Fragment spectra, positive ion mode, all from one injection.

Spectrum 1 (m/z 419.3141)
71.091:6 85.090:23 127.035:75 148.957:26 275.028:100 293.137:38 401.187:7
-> Composition C26H43O4+; not identified further. A better scan would help confirm this. Some main peaks are unassigned, so the spectrum may be mixed. Observed at 823 s.

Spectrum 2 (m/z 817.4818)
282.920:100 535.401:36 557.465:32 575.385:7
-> Best ion formula, uncertain: C40H75NaO13P+. A better scan would help confirm this. Some main peaks are unassigned, so the spectrum may be mixed. Observed at 824 s.

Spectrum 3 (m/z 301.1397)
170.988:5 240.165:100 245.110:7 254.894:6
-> Best ion formula, uncertain: C16H22NaO4+. A better scan would help confirm this. Observed at 826 s.

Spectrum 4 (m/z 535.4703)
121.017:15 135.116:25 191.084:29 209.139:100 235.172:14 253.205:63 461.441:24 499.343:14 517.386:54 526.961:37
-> Composition C34H63O4+; not identified further. A better scan would help confirm this. Some main peaks are unassigned, so the spectrum may be mixed. Observed at 827 s.

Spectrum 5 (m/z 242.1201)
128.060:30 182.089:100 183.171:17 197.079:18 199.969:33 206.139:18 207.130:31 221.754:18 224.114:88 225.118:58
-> Best ion formula, uncertain: C12H20NO2S+. A better scan would help confirm this. Some main peaks are unassigned, so the spectrum may be mixed. Observed at 831 s.

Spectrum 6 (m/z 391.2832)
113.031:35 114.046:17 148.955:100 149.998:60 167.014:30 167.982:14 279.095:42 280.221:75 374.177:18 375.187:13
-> Best ion formula, uncertain: C24H39O4+. A better scan would help confirm this. Some main peaks are unassigned, so the spectrum may be mixed. Observed at 839 s.

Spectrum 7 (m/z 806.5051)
152.006:5[C3H3N3NaO3+] 184.073:1[C10H11NNaO+] 219.174:3[C15H23O+] 241.156:3[C15H22NaO+] 370.173:19[C18H25N3NaO4+] 588.340:15 806.507:100[C48H69N3NaO6+ precursor]
-> [M+Na]+ of C48H69N3O6; a weak lead is CC(C)Cc1cc(Cn2c(=O)n(Cc3cc(CC(C)C)c(O)c(C(C)(C)C)c3)c(=O)n(Cc3cc(CC(C)C)c(O)c(C(C)(C)C)c3)c2=O)cc(C(C)(C)C)c1O or something close to it. (p = 0.51). Observed at 844 s.
Structure candidates for C48H69N3O6 [M+Na]+, most likely first: Irganox 3114, CC(C)(C)c1cc(Cn2c(=O)n(Cc3cc(C(C)(C)C)c(O)c(C(C)(C)C)c3)c(=O)n(Cc3cc(C(C)(C)C)c(O)c(C(C)(C)C)c3)c2=O)cc(C(C)(C)C)c1O 0.30; CC(C)Cc1cc(Cn2c(=O)n(Cc3cc(CC(C)C)c(O)c(C(C)(C)C)c3)c(=O)n(Cc3cc(CC(C)C)c(O)c(C(C)(C)C)c3)c2=O)cc(C(C)(C)C)c1O 0.03; other 0.67

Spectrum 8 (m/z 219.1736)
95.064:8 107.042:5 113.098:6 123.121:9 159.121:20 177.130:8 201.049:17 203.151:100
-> Best ion formula, uncertain: C15H23O+. A better scan would help confirm this. Some main peaks are unassigned, so the spectrum may be mixed. Observed at 846 s.

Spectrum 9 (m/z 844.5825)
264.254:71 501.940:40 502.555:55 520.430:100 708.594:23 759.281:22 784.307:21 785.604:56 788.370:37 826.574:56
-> Best ion formula, uncertain: C49H83NO8P+. A better scan would help confirm this. Observed at 847 s.

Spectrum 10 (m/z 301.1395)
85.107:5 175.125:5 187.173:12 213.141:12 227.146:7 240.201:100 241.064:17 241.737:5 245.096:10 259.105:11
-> Composition C16H22NaO4+; not identified further. This ion alone may not settle the call. Observed at 848 s.

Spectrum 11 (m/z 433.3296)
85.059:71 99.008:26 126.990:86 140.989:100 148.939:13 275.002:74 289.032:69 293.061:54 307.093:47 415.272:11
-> Best ion formula, uncertain: C27H45O4+. A better scan would help confirm this. Some main peaks are unassigned, so the spectrum may be mixed. Observed at 849 s.

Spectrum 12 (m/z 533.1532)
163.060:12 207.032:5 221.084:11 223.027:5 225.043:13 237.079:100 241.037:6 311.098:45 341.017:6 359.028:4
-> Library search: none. Ranked ion formulas (unconfirmed): C20H29N4O11S+ 0.42. Observed at 856 s.

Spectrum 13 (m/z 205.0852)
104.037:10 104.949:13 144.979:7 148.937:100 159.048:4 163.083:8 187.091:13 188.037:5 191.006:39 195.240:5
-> Composition C12H13O3+; not identified further. A better scan would help confirm this. Some main peaks are unassigned, so the spectrum may be mixed. Observed at 860 s.

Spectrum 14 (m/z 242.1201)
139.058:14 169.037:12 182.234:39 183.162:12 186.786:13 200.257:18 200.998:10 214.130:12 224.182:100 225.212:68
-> Best ion formula, uncertain: C12H20NO2S+. A better scan would help confirm this. Some main peaks are unassigned, so the spectrum may be mixed. Observed at 875 s.

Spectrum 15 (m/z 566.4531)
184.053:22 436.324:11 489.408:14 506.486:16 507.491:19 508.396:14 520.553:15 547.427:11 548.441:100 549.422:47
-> Composition C30H65NO6P+; not identified further. A better scan would help confirm this. Observed at 877 s.

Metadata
Organism or sample type: Homo sapiens
Instrument: LTQ Velos ETD
Study design: Plasma lipidomics (LC-MS/MS) of people in a rare undiagnosed disease network, their relatives and a reference population without known metabolic disease. The design supports comparing patient and family samples against reference individuals, with blanks and NIST plasma QCs monitoring data quality.
Method: LC-MS/MS lipidomics positive mode
Material: blood plasma
Clinical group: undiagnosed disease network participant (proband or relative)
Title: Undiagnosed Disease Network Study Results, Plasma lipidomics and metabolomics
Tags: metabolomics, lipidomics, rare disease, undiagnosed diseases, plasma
